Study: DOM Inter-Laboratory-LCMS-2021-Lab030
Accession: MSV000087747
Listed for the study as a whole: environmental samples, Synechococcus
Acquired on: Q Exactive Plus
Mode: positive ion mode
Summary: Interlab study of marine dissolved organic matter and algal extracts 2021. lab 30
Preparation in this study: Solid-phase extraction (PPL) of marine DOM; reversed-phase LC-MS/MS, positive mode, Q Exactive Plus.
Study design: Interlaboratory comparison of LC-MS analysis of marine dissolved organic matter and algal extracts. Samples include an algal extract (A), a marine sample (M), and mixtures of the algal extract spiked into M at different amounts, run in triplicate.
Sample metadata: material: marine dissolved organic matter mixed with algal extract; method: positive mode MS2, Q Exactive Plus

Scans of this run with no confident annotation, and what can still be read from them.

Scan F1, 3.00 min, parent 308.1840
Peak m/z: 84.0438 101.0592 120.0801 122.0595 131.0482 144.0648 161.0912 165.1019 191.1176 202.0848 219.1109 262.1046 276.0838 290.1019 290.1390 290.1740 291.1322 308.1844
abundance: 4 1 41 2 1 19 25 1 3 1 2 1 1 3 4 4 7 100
label: [C4H6NO+] - [C8H10N+] [C7H8NO+] - [C6H10NO3+] - - - - - - - - - [C17H24NO3+ (loss of H2O)] - [C17H26NO4+ precursor]
Assignment: Best ion formula, uncertain: C17H26NO4+. Estimated probability 0.80.

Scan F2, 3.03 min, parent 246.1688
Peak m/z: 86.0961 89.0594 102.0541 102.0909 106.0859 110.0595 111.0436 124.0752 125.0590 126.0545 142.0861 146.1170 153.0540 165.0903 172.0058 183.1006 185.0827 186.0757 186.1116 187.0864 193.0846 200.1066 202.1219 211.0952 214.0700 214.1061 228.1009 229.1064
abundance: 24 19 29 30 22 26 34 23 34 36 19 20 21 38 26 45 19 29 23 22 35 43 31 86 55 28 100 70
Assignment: Best ion formula, uncertain: C12H24NO4+. This scan alone may not settle the call.

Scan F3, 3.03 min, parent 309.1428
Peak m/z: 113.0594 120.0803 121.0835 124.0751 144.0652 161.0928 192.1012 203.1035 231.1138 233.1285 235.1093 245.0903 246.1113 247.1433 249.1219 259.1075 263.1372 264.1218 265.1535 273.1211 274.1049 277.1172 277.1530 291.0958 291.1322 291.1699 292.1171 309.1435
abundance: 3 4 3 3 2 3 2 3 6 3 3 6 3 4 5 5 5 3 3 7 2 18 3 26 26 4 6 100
label: [C6H9O2+] [C8H10N+] - [C7H10NO+] [C6H10NO3+] - [C11H14NO2+] - - - - [C13H13N2O3+ (loss of C2H8O2)] [C14H16NO3+ (loss of CH5NO2)] [C14H19N2O2+ (loss of CH2O3)] [C13H17N2O3+ (loss of C2H4O2)] - [C14H19N2O3+ (loss of CH2O2)] [C14H18NO4+ (loss of CH3NO)] [C14H21N2O3+ (loss of CO2)] [C15H17N2O3+ (loss of 2 H2O)] [C15H16NO4+ (loss of H2O + NH3)] [C14H17N2O4+ (loss of CH4O)] - - [C15H19N2O4+ (loss of H2O)] - [C15H18NO5+ (loss of NH3)] [C15H21N2O5+ precursor]
Assignment: Best ion formula, uncertain: C15H21N2O5+. Estimated probability 0.89.

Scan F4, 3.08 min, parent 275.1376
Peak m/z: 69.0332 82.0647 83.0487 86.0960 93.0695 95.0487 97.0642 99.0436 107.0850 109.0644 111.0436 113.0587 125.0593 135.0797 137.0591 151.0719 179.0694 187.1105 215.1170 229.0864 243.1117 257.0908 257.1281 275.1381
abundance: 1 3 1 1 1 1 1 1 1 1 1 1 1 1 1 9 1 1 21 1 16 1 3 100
label: - [C5H8N+] - - - - - - - - - [C6H9O2+] - [C9H11O+] - - - - [C13H15N2O+ (loss of C2H4O2)] - [C14H15N2O2+ (loss of CH4O)] - - [C15H19N2O3+ precursor]
Assignment: Best ion formula, uncertain: C15H19N2O3+. Estimated probability 0.83.

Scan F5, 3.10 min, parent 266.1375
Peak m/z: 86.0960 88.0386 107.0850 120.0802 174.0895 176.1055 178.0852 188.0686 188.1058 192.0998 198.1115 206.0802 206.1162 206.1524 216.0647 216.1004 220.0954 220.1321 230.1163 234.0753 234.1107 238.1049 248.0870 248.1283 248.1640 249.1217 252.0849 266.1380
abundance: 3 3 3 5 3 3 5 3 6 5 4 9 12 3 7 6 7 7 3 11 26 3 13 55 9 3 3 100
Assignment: Composition C14H20NO4+; not identified further.

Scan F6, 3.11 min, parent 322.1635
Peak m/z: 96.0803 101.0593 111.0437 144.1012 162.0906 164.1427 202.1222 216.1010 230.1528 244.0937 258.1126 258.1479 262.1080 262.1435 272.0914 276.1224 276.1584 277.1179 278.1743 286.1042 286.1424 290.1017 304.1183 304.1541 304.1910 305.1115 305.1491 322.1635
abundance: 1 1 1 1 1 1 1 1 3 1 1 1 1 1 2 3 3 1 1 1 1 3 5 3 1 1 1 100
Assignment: Ion C17H24NO5+, likely [M+H]+ of C17H23NO5; structure open.

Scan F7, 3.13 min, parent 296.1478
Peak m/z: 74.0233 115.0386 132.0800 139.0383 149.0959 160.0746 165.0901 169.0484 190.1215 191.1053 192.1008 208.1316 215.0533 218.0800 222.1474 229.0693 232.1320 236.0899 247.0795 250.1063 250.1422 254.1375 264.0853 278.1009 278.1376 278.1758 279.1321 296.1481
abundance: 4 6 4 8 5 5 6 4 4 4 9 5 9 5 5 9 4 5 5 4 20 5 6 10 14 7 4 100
label: [C2H4NO2+] [C5H7O3+] [C9H10N+] [C7H7O3+] [C10H13O+] [C10H10NO+] [C10H13O2+] [C8H9O4+] [C12H16NO+] [C12H15O2+] [C11H14NO2+] [C12H18NO2+ (loss of C3H4O3)] - [C12H12NO3+ (loss of C3H10O2)] [C13H20NO2+ (loss of C2H2O3)] - [C14H18NO2+ (loss of CH2O2 + H2O)] [C12H14NO4+ (loss of C3H8O)] - [C13H16NO4+ (loss of C2H6O)] [C14H20NO3+ (loss of CH2O2)] [C13H20NO4+ (loss of C2H2O)] - - [C15H20NO4+ (loss of H2O)] - - [C15H22NO5+ precursor]
Assignment: Ion C15H22NO5+, likely [M+H]+ of C15H21NO5; structure open. Estimated probability 0.86.

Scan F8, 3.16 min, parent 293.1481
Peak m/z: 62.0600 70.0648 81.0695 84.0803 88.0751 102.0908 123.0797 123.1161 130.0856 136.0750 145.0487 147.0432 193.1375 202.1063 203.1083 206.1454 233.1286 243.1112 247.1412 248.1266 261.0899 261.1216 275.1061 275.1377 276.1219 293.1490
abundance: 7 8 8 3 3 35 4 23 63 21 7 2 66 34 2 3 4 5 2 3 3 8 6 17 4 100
label: [C2H8NO+] [C4H8N+] [C6H9+] [C5H10N+] [C4H10NO+] [C5H12NO+] [C8H11O+] [C9H15+] [C6H12NO2+] [C8H10NO+] [C6H9O4+] - - [C9H16NO4+ (loss of C6H5N)] - - - [C14H15N2O2+ (loss of CH6O2)] - [C14H18NO3+ (loss of CH3NO)] - [C14H17N2O3+ (loss of CH4O)] - [C15H19N2O3+ (loss of H2O)] [C15H18NO4+ (loss of NH3)] [C15H21N2O4+ precursor]
Assignment: Composition C15H21N2O4+; not identified further. Estimated probability 0.91.

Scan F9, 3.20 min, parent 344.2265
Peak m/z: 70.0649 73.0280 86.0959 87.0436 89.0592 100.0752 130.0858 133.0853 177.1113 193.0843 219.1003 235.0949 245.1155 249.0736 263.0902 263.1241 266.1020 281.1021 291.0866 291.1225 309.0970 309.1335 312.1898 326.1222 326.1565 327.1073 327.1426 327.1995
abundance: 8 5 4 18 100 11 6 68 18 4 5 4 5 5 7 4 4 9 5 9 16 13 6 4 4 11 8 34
label: - [C3H5O2+] - [C4H7O2+] [C4H9O2+] - - [C6H13O3+] [C8H17O4+] - - - - - - - - - - - - - - - - - - [C14H31O8+ (loss of NH3)]
Assignment: Likely heptaethylene glycol, OCCOCCOCCOCCOCCOCCOCCO or a close isomer (C14H30O8, [M+NH4]+). Estimated probability 0.87.
Structure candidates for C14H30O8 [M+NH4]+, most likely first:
heptaethylene glycol, OCCOCCOCCOCCOCCOCCOCCO, p=0.14
none of these, p=0.86

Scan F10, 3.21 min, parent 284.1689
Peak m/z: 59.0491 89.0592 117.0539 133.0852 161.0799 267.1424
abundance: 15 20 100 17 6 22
label: [C3H7O+] [C4H9O2+] [C5H9O3+] [C6H13O3+] - [C11H23O7+ (loss of NH3)]
Assignment: Tentatively COC(=O)COCCOCCOCCOCCO (C11H22O7, [M+NH4]+). Likely class: Carboxylic acids and derivatives. Estimated probability 0.69.
Structure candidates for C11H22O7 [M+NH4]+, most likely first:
COC(=O)COCCOCCOCCOCCO, p=0.69
none of these, p=0.31

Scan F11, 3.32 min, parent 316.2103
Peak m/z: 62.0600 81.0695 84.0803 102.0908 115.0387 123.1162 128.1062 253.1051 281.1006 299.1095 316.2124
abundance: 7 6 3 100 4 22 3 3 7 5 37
label: [C2H8NO+] [C6H9+] - [C5H12NO+] [C5H7O3+] [C9H15+] - - - - [C16H30NO5+ precursor]
Assignment: Ion C16H30NO5+, likely [M+H]+ of C16H29NO5; structure open. Estimated probability 0.87.

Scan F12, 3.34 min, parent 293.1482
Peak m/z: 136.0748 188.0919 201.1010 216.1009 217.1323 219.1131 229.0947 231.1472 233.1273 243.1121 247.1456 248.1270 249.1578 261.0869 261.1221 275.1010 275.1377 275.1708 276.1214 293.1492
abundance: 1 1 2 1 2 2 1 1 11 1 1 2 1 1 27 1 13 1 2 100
label: - - [C12H13N2O+ (loss of C3H8O3)] [C13H14NO2+ (loss of C2H7NO2)] [C13H17N2O+ (loss of C2H4O3)] - - - [C13H17N2O2+ (loss of C2H4O2)] [C14H15N2O2+ (loss of CH6O2)] - [C14H18NO3+ (loss of CH3NO)] [C14H21N2O2+ (loss of CO2)] - [C14H17N2O3+ (loss of CH4O)] - [C15H19N2O3+ (loss of H2O)] - [C15H18NO4+ (loss of NH3)] [C15H21N2O4+ precursor]
Assignment: Composition C15H21N2O4+; not identified further. This scan alone may not settle the call. Estimated probability 0.97.

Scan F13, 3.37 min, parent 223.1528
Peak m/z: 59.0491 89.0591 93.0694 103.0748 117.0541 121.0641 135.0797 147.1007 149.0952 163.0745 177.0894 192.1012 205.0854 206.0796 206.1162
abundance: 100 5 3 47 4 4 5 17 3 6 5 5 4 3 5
label: [C3H7O+] [C4H9O2+] - [C5H11O2+] - - [C9H11O+ (loss of CH12O4)] [C7H15O3+ (loss of C3H8O2)] - - - - - - -
Assignment: Tentatively Tetraglyme, COCCOCCOCCOCCOC (C10H22O5, [M+H]+). Likely class: Organooxygen compounds. Estimated probability 0.62.
Structure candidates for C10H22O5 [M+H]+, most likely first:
Tetraglyme, COCCOCCOCCOCCOC, p=0.62
none of these, p=0.38

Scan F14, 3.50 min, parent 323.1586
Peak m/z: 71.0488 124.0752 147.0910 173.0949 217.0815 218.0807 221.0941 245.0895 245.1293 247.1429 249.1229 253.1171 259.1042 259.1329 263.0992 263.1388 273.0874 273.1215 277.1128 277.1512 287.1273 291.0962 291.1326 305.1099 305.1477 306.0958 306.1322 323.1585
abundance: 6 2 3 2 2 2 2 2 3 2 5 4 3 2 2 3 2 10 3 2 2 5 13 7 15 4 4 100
label: [C4H7O+] [C7H10NO+] [C9H11N2+] [C12H13O+] [C8H13N2O5+] [C12H12NO3+] - - - [C14H19N2O2+ (loss of C2H4O3)] [C13H17N2O3+ (loss of C3H6O2)] [C12H17N2O4+ (loss of C4H6O)] - - - - - [C15H17N2O3+ (loss of CH6O2)] - - - - [C15H19N2O4+ (loss of CH4O)] - [C16H21N2O4+ (loss of H2O)] - [C16H20NO5+ (loss of NH3)] [C16H23N2O5+ precursor]
Assignment: Best ion formula, uncertain: C16H23N2O5+. Estimated probability 0.81.

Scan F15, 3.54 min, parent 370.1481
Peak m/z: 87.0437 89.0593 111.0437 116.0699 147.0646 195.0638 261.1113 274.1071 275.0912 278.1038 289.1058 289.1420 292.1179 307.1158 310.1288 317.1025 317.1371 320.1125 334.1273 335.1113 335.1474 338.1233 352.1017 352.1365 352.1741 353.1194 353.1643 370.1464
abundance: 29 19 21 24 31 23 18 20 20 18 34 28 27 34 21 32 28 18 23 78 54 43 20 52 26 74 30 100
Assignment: Composition C17H24NO8+; not identified further.
